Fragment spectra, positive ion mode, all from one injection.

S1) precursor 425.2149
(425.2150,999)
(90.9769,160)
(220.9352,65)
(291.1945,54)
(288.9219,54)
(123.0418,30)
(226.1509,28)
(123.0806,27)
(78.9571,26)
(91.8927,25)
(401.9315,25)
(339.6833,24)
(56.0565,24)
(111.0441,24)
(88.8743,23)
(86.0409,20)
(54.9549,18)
Ion formula C20H34NaO8+; adduct and structure open. Another ion of the same compound would help confirm this. It comes off at 4.2 min.

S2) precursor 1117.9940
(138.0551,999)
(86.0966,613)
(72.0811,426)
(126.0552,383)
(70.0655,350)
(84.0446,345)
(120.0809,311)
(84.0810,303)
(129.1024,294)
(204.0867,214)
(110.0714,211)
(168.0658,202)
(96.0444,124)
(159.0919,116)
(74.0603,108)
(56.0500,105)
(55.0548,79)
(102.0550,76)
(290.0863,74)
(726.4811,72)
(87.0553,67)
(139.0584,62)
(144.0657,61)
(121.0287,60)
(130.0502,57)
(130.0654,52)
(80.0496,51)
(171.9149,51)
By mass alone: 168.0658 C8H10NO3+, 159.0919 C10H11N2+, 144.0657 C6H10NO3+, 138.0551 C7H8NO2+, 130.0654 C9H8N+, 130.0502 C5H8NO3+, 129.1024 C6H13N2O+, 126.0552 C6H8NO2+, 120.0809 C8H10N+, 110.0714 C5H8N3+, 102.0550 C4H8NO2+, 96.0444 C5H6NO+, 87.0553 C3H7N2O+, 86.0966 C5H12N+, 84.0810 C5H10N+, 84.0446 C4H6NO+, 80.0496 C5H6N+, 74.0603 C3H8NO+, 72.0811 C4H10N+, 70.0655 C4H8N+, 56.0500 C3H6N+, 55.0548 C4H7+. Possible markers: 120.0809 (phenylalanine immonium), 110.0714 (histidine immonium), 86.0966 (leucine or isoleucine immonium). No formula scored well. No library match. It comes off at 4.2 min.

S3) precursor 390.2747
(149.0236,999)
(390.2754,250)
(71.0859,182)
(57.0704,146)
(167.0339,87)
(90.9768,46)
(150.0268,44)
By mass alone: 71.0859 C5H11+, 57.0704 C4H9+. Ranked ion formulas (unconfirmed): C22H36N3O3+ 0.12. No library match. It comes off at 4.8 min.

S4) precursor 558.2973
(89.0599,999)
(104.1071,627) [C5H14NO+]
(86.0966,456) [C5H12N+]
(133.0862,418)
(162.9559,226) [C2H5KO4P+]
(57.0704,141) [C4H9+]
(91.8907,129)
(71.0859,118) [C5H11+]
(147.1013,102) [C7H15O3+]
(87.0442,96) [C4H7O2+]
(361.3755,83)
(59.0497,77) [C3H7O+]
(91.8933,73)
(386.8940,72)
(177.1123,69)
(305.8041,66)
(104.9533,63)
(176.9439,63)
(178.0701,62)
(97.0209,62)
(191.1275,61) [C9H19O4+]
(83.8899,59)
Tentatively the lipid LPC 18:2 (C26H50NO7P, [M+K]+). This scan alone may not settle the call. Estimated probability 0.58. It comes off at 4.9 min.

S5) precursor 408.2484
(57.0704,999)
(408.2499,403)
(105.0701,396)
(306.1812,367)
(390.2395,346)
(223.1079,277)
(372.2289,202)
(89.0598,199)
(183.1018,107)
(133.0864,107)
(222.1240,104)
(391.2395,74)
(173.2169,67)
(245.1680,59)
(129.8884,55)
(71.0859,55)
Ranked ion formulas (unconfirmed): C21H34N3O5+ 0.74. Top candidate: [M+H]+ of C21H33N3O5. Under C21H34N3O5+: fragment formulas: 390.2395 C21H32N3O4+, 372.2289 C21H30N3O3+, 306.1812 C16H24N3O3+, 223.1079 C11H15N2O3+, 222.1240 C11H16N3O2+, 183.1018 C10H15O3+, 105.0701 C8H9+, 71.0859 C5H11+, 57.0704 C4H9+. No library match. It comes off at 5.6 min.

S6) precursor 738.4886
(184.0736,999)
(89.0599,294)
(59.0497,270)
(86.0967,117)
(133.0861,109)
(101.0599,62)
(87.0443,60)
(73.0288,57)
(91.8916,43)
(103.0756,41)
By mass alone: 133.0861 C6H13O3+, 101.0599 C5H9O2+, 89.0599 C4H9O2+, 87.0443 C4H7O2+, 86.0967 C5H12N+, 73.0288 C3H5O2+, 59.0497 C3H7O+. Possible markers: 89.0599 (polyethylene glycol unit). No formula scored well. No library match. It comes off at 6.2 min.

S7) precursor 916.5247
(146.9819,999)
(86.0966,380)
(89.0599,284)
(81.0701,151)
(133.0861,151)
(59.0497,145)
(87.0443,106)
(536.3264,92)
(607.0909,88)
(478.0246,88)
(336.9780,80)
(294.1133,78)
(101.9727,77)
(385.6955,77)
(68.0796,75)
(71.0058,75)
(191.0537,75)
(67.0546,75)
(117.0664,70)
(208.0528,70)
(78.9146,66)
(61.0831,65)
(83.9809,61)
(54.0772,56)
By mass alone: 133.0861 C6H13O3+, 117.0664 C4H9N2O2+, 89.0599 C4H9O2+, 87.0443 C4H7O2+, 86.0966 C5H12N+, 81.0701 C6H9+, 67.0546 C5H7+, 59.0497 C3H7O+. Possible markers: 133.0861 (polyethylene glycol unit), 89.0599 (polyethylene glycol unit), 86.0966 (leucine or isoleucine immonium). No formula scored well. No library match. It comes off at 6.2 min.

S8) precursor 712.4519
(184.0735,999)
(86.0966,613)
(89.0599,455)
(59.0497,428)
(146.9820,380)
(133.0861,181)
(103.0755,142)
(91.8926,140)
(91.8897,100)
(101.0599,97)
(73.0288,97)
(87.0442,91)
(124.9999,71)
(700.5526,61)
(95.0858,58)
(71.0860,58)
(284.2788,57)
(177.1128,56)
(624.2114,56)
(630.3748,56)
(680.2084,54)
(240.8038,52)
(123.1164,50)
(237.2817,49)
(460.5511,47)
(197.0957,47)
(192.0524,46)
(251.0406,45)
By mass alone: 133.0861 C6H13O3+, 103.0755 C5H11O2+, 101.0599 C5H9O2+, 95.0858 C7H11+, 89.0599 C4H9O2+, 87.0442 C4H7O2+, 86.0966 C5H12N+, 73.0288 C3H5O2+, 71.0860 C5H11+, 59.0497 C3H7O+. Possible markers: 133.0861 (polyethylene glycol unit), 89.0599 (polyethylene glycol unit). No formula scored well. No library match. It comes off at 6.3 min.

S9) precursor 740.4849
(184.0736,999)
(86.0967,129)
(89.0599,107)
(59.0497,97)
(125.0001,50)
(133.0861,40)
By mass alone: 89.0599 C4H9O2+, 86.0967 C5H12N+, 59.0497 C3H7O+. Ranked ion formulas (unconfirmed): C42H66N3O8+ 0.20. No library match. It comes off at 6.6 min.

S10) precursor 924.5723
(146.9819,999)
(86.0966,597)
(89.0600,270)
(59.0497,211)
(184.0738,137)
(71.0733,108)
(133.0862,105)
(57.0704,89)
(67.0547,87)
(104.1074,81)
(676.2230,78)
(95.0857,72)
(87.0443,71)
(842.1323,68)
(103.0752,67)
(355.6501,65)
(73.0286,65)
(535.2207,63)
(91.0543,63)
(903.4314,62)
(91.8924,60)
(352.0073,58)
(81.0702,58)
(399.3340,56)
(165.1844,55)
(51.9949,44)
By mass alone: 133.0862 C6H13O3+, 104.1074 C5H14NO+, 103.0752 C5H11O2+, 95.0857 C7H11+, 91.0543 C7H7+, 89.0600 C4H9O2+, 87.0443 C4H7O2+, 86.0966 C5H12N+, 81.0702 C6H9+, 73.0286 C3H5O2+, 67.0547 C5H7+, 59.0497 C3H7O+, 57.0704 C4H9+. Possible markers: 89.0600 (polyethylene glycol unit). No formula scored well. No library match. It comes off at 6.8 min.

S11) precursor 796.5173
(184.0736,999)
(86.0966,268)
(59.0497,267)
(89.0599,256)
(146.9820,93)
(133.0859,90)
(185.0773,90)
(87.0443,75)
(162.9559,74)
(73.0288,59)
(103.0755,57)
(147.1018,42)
By mass alone: 133.0859 C6H13O3+, 103.0755 C5H11O2+, 89.0599 C4H9O2+, 87.0443 C4H7O2+, 86.0966 C5H12N+, 73.0288 C3H5O2+, 59.0497 C3H7O+. Possible markers: 89.0599 (polyethylene glycol unit). No formula scored well. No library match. It comes off at 7.1 min.

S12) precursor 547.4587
(530.4324,999) [C32H56N3O3+]
(292.2022,763) [C16H26N3O2+]
(531.4349,433)
(209.1288,302) [C11H17N2O2+]
(293.2054,145)
(91.8911,135)
(57.0704,92) [C4H9+]
(123.1171,74) [C9H15+]
(125.0710,63) [C6H9N2O+]
(456.3573,57)
(405.9907,53)
(81.0701,53) [C6H9+]
(274.1922,50) [C16H24N3O+]
(218.1292,49) [C12H16N3O+]
(126.0553,47) [C6H8NO2+]
(538.4943,45)
(532.4338,44)
Likely formula C32H55N3O3 ([M+NH4]+, ion C32H59N4O3+). Estimated probability 0.79. It comes off at 7.3 min.
Ranked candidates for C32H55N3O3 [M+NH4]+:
- CCCCCCCCCCCCCCCC(=O)Nc1cc(NC(=O)C(C)(C)C)cc(NC(=O)C(C)(C)C)c1 (in silico) 0.18
- not listed 0.82

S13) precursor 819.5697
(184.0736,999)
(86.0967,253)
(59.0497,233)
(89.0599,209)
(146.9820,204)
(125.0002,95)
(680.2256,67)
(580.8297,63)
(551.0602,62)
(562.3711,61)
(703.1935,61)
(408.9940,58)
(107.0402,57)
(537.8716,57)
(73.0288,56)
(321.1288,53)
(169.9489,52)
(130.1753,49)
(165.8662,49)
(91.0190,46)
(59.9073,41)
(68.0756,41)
By mass alone: 89.0599 C4H9O2+, 86.0967 C5H12N+, 73.0288 C3H5O2+, 59.0497 C3H7O+. Possible markers: 89.0599 (polyethylene glycol unit). No formula scored well. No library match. It comes off at 7.3 min.

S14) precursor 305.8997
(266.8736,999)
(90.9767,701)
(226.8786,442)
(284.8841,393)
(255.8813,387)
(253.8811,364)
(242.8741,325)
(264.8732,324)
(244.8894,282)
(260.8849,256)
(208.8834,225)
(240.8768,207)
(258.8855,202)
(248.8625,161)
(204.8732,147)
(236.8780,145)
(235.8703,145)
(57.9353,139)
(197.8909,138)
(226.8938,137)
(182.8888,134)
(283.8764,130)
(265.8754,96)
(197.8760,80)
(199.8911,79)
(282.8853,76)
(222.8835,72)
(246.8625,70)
Reads as inorganic or metal-containing ion. Estimated probability 0.80. It comes off at 8.2 min.

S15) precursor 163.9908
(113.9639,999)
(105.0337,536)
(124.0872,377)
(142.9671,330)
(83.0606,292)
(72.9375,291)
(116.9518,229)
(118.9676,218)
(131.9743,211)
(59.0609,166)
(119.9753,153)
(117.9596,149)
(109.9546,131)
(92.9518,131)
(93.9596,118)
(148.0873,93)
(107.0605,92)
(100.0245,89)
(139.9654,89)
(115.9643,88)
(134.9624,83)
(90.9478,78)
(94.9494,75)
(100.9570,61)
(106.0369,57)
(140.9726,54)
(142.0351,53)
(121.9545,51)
Reads as inorganic or metal-containing ion. Estimated probability 0.80. It comes off at 8.2 min.

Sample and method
Organism: Mus musculus
Mass spectrometer: Q Exactive
Sample: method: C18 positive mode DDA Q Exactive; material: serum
Study: Maternal Infant Mouse Antibiotics
Tags: antibiotics, milk
Accession: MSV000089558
